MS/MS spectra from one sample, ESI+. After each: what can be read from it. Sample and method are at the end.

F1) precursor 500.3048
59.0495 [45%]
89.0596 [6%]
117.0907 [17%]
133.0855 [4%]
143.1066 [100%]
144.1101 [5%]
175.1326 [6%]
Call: [M+NH4]+ of C22H42O11; best candidate, uncertain: CCCCCC(=O)OCCOCCOCCOCCOCCOCCOCCOCC(=O)O. (p = 0.52). tR 4.5 min.
Annotated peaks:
  175.1326: C9H19O3+
  143.1066: C8H15O2+
  117.0907: C6H13O2+
  89.0596: C4H9O2+
  59.0495: C3H7O+
Candidates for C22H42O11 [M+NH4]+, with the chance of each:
  0.52 CCCCCC(=O)OCCOCCOCCOCCOCCOCCOCCOCC(=O)O
  0.48 not listed

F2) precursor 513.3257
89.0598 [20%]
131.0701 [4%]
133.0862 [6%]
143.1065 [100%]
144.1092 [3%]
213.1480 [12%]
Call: [M+H]+ of C24H48O11; best candidate, uncertain: CCCCCC(=O)OCCOCCOCCOCCOCCOCCOCCOCCOCCO. (p = 0.57). tR 4.5 min.
Annotated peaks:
  213.1480: C12H21O3+
  143.1065: C8H15O2+
  89.0598: C4H9O2+
Candidates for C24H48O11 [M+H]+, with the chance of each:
  0.57 CCCCCC(=O)OCCOCCOCCOCCOCCOCCOCCOCCOCCO
  0.43 not listed

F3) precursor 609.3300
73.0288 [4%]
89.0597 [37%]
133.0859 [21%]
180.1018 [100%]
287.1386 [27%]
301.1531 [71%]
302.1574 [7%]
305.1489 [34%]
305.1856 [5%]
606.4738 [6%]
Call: C33H45N4O7+; most likely C33H44N4O7 as [M+H]+. No structure assigned. This scan alone may not settle the call. (p = 0.73). tR 4.6 min.
Annotated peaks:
  305.1856: C17H25N2O3+
  305.1489: C16H21N2O4+
  301.1531: C14H23NO6+•
  287.1386: C16H19N2O3+
  180.1018: C10H14NO2+
  73.0288: C3H5O2+

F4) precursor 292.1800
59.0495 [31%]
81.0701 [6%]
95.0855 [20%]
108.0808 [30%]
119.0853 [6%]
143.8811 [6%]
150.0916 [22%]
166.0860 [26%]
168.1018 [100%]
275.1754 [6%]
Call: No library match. No confident formula. Small ions: 119.0853 C9H11+, 108.0808 C7H10N+, 95.0855 C7H11+, 81.0701 C6H9+, 59.0495 C3H7O+. tR 4.6 min.

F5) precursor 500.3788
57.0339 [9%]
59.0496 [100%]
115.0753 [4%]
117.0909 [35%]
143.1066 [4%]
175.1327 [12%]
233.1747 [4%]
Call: Likely PPG (8), CC(O)COC(C)COC(C)COC(C)COC(C)COC(C)COC(C)COC(C)CO (C24H50O9, [M+NH4]+). Class: Organooxygen compounds. (p = 0.72). tR 4.6 min.
Annotated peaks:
  175.1327: C9H19O3+
  117.0909: C6H13O2+
  59.0496: C3H7O+
  57.0339: C3H5O+
Candidates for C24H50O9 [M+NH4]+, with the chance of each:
  0.72 PPG (8), CC(O)COC(C)COC(C)COC(C)COC(C)COC(C)COC(C)COC(C)CO
  0.06 CC(O)COC(C)COC(C)COC(C)COCC(C)OCC(C)OCC(C)OCC(C)O
  0.22 not listed

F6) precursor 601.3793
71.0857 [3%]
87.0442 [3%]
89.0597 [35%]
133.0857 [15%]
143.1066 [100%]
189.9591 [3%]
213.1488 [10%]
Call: Tentative composition C28H57O13+. (p = 0.79). tR 4.6 min.
Annotated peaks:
  213.1488: C12H21O3+
  143.1066: C8H15O2+
  89.0597: C4H9O2+

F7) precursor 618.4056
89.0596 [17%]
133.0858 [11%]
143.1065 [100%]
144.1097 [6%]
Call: Likely CCCCCC(=O)OCCOCCOCCOCCOCCOCCOCCOCCOCCOCCOCCO (C28H56O13, [M+NH4]+). (p = 0.72). tR 4.6 min.
Annotated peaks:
  143.1065: C8H15O2+ (*CCOC(=O)CCCCC)
  89.0596: C4H9O2+ (*CCOCCO)
Candidates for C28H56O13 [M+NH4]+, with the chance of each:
  0.72 CCCCCC(=O)OCCOCCOCCOCCOCCOCCOCCOCCOCCOCCOCCO
  0.03 CCC(C)(C)C(=O)OCCOCCOCCOCCOCCOCCOCCOCCOCCOCCOCCO
  0.25 not listed

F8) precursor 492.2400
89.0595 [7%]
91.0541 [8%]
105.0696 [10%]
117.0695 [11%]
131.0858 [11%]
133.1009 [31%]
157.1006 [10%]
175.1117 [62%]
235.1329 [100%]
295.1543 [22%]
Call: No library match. No confident formula. Small ions: 157.1006 C12H13+, 131.0858 C10H11+, 117.0695 C9H9+, 105.0696 C8H9+, 91.0541 C7H7+, 89.0595 C4H9O2+. tR 4.6 min.

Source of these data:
Source: Homo sapiens
Acquired on: Q Exactive
Treatment: baseline (normal sleep)
Method: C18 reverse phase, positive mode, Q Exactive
Material: stool
Extract: ethanol-water (9:1)
Time: visit 2
Project: ONR Primary - Stool
